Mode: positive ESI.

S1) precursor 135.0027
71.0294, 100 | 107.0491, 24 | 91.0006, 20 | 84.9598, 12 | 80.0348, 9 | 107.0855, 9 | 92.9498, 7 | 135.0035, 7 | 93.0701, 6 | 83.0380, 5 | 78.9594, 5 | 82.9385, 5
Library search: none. Formula: undetermined. RT 5.5 min.

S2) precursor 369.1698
105.0699, 100 = C8H9+ | 309.2784, 70 | 310.2816, 24 | 161.1321, 7 = C12H17+ | 147.1169, 7 = C11H15+ | 111.0439, 6 = C6H7O2+ | 69.0703, 5 = C5H9+ | 83.0854, 5 = C6H11+ | 109.1011, 5 = C8H13+ | 95.0859, 5 = C7H11+ | 93.0696, 5 = C7H9+ | 81.0701, 5 = C6H9+ | 121.0644, 4 = C8H9O+ | 286.1869, 4
Likely formula C22H24O5 ([M+H]+, ion C22H25O5+). Estimated probability 0.78. RT 7.5 min.
Structure candidates, most likely first: Cc1ccccc1C1OC2COC(c3ccccc3C)OC2C(C(O)CO)O1 as [M+H-H2O]+ 0.08 | Cc1ccc(C2OCC3OCC4OC(c5ccc(C)cc5)OC4C3O2)cc1 as [M+H]+ (in silico) 0.07 | Cc1ccc(C2OCC3OC4COC(c5ccc(C)cc5)OC4C3O2)cc1 as [M+H]+ (in silico) 0.06 | other 0.79

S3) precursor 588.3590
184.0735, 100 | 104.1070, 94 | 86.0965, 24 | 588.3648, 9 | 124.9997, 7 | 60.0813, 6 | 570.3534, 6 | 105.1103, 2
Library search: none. Formula: undetermined. Low-mass fragments fit 104.1070 C5H14NO+, 86.0965 C5H12N+, 60.0813 C3H10N+. Often a marker: 104.1070 (choline); isomers are possible. RT 5.5 min.

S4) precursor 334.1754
147.1128, 100 = C6H15N2O2+ | 130.0862, 65 = C6H12NO2+ | 188.0703, 41 = C11H10NO2+ | 84.0809, 37 = C5H10N+ | 155.0699, 8 = C8H11O3+ | 142.8957, 6 | 60.9911, 5 = CHO3+ | 63.0762, 5 | 51.9507, 5
Best ion formula, uncertain: C17H24N3O4+. Estimated probability 0.66. RT 1.0 min.

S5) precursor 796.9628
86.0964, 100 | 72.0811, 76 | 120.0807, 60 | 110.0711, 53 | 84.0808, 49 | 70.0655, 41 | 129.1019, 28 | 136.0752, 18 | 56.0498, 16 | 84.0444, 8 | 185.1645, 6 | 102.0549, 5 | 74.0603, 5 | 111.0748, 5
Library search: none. Formula: undetermined. Low-mass fragments fit 120.0807 C8H10N+, 110.0711 C5H8N3+, 102.0549 C4H8NO2+, 86.0964 C5H12N+, 84.0808 C5H10N+, 84.0444 C4H6NO+, 74.0603 C3H8NO+, 72.0811 C4H10N+, 70.0655 C4H8N+, 56.0498 C3H6N+. Often a marker: 120.0807 (phenylalanine immonium), 110.0711 (histidine immonium), 86.0964 (leucine or isoleucine immonium); isomers are possible. RT 4.8 min.

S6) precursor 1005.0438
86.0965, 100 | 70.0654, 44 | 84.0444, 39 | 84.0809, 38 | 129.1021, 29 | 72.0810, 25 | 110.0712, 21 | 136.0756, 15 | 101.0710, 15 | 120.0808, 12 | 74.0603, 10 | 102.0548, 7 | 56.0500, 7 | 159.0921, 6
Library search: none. Formula: undetermined. Low-mass fragments fit 159.0921 C10H11N2+, 136.0756 C8H10NO+, 129.1021 C6H13N2O+, 120.0808 C8H10N+, 110.0712 C5H8N3+, 102.0548 C4H8NO2+, 101.0710 C4H9N2O+, 86.0965 C5H12N+, 84.0809 C5H10N+, 84.0444 C4H6NO+, 74.0603 C3H8NO+, 72.0810 C4H10N+, 70.0654 C4H8N+, 56.0500 C3H6N+. Often a marker: 110.0712 (histidine immonium), 86.0965 (leucine or isoleucine immonium), 84.0809 (lysine or pipecolate immonium); isomers are possible. RT 5.4 min.

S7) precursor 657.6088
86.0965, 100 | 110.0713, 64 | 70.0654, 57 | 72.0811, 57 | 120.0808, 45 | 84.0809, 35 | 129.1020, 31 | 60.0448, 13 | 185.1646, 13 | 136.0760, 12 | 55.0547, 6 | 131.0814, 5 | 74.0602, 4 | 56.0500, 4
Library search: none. Formula: undetermined. Low-mass fragments fit 136.0760 C8H10NO+, 129.1020 C6H13N2O+, 120.0808 C8H10N+, 110.0713 C5H8N3+, 86.0965 C5H12N+, 84.0809 C5H10N+, 72.0811 C4H10N+, 70.0654 C4H8N+, 60.0448 C2H6NO+, 55.0547 C4H7+. Often a marker: 120.0808 (phenylalanine immonium), 110.0713 (histidine immonium), 86.0965 (leucine or isoleucine immonium); isomers are possible. RT 4.4 min.

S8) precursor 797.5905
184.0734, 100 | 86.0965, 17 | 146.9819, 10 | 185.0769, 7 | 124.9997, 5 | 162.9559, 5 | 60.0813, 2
Best ion formula, uncertain: C45H83NO8P+. RT 8.3 min.

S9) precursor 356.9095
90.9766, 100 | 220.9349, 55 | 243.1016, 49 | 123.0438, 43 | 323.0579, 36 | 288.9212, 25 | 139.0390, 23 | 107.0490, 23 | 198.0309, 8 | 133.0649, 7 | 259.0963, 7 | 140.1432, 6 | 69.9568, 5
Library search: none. Formula: undetermined. Low-mass fragments fit 140.1432 C9H18N+, 139.0390 C7H7O3+, 123.0438 C7H7O2+, 107.0490 C7H7O+. RT 3.4 min.

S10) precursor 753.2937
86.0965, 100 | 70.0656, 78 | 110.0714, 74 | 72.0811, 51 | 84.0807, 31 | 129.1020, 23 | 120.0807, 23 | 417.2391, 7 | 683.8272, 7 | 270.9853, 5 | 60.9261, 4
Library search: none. Formula: undetermined. Low-mass fragments fit 129.1020 C6H13N2O+, 120.0807 C8H10N+, 110.0714 C5H8N3+, 86.0965 C5H12N+, 84.0807 C5H10N+, 72.0811 C4H10N+, 70.0656 C4H8N+. Often a marker: 120.0807 (phenylalanine immonium), 110.0714 (histidine immonium), 86.0965 (leucine or isoleucine immonium); isomers are possible. RT 4.5 min.

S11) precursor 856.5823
146.9819, 100 = C2H5NaO4P+ | 86.0966, 62 = C5H12N+ | 184.0732, 23 | 104.1070, 20 = C5H14NO+ | 673.5135, 14 | 81.0703, 6 = C6H9+ | 110.0722, 5 | 67.0546, 5 = C5H7+ | 542.3255, 5 = C28H49NO7P+ | 71.0735, 5 | 70.0656, 5 = C4H8N+ | 72.0812, 4 = C4H10N+ | 797.5027, 4 | 483.2487, 4
Likely the lipid PC 40:6 (C48H84NO8P, [M+Na]+). Estimated probability 0.88. RT 5.9 min.

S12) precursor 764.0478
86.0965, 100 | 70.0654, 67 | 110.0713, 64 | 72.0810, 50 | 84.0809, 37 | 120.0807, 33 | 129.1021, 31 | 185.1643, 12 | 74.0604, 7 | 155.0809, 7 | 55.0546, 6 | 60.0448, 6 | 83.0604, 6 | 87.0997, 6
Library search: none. Formula: undetermined. Low-mass fragments fit 129.1021 C6H13N2O+, 120.0807 C8H10N+, 110.0713 C5H8N3+, 86.0965 C5H12N+, 84.0809 C5H10N+, 83.0604 C4H7N2+, 74.0604 C3H8NO+, 72.0810 C4H10N+, 70.0654 C4H8N+, 60.0448 C2H6NO+, 55.0546 C4H7+. Often a marker: 120.0807 (phenylalanine immonium), 110.0713 (histidine immonium), 86.0965 (leucine or isoleucine immonium); isomers are possible. RT 4.4 min.

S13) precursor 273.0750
232.9281, 100 | 273.0755, 100 = precursor | 107.0490, 82 = C7H7O+ | 123.0439, 65 = C7H7O2+ | 250.9380, 61 | 179.0341, 36 = C9H7O4+ (C6H6O lost) | 84.9598, 35 | 204.9332, 32 | 151.0391, 24 = C8H7O3+ | 214.9176, 22 | 255.0656, 21 = C15H11O4+ (H2O lost) | 171.0284, 18 = C7H7O5+ | 227.0703, 18 = C14H11O3+ (CH2O2 lost) | 167.0338, 16 = C8H7O4+
Likely formula C15H12O5 ([M+H]+, ion C15H13O5+). Estimated probability 0.95. RT 3.1 min.
Structure candidates for C15H12O5 [M+H]+, most likely first: BIDD:ER0071, O=C1c2c(O)cc(O)cc2OCC1c1ccc(O)cc1 0.59 | 6-Hydroxydihydrodaidzein, O=C1c2cc(O)c(O)cc2OCC1c1ccc(O)cc1 0.04 | other 0.37

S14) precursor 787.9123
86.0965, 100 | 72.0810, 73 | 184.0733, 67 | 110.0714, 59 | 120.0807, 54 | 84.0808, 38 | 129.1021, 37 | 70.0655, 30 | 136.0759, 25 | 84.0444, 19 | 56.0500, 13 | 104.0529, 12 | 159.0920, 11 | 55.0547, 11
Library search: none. Formula: undetermined. Low-mass fragments fit 159.0920 C10H11N2+, 136.0759 C8H10NO+, 129.1021 C6H13N2O+, 120.0807 C8H10N+, 110.0714 C5H8N3+, 86.0965 C5H12N+, 84.0808 C5H10N+, 84.0444 C4H6NO+, 72.0810 C4H10N+, 70.0655 C4H8N+, 56.0500 C3H6N+, 55.0547 C4H7+. Often a marker: 136.0759 (tyrosine immonium), 120.0807 (phenylalanine immonium), 110.0714 (histidine immonium); isomers are possible. RT 4.7 min.

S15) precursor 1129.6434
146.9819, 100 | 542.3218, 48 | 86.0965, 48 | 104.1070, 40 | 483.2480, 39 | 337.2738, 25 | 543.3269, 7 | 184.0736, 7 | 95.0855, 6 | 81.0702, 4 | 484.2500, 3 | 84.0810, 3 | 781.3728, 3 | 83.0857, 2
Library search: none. Formula: undetermined. Low-mass fragments fit 104.1070 C5H14NO+, 95.0855 C7H11+, 86.0965 C5H12N+. Often a marker: 104.1070 (choline); isomers are possible. RT 6.0 min.
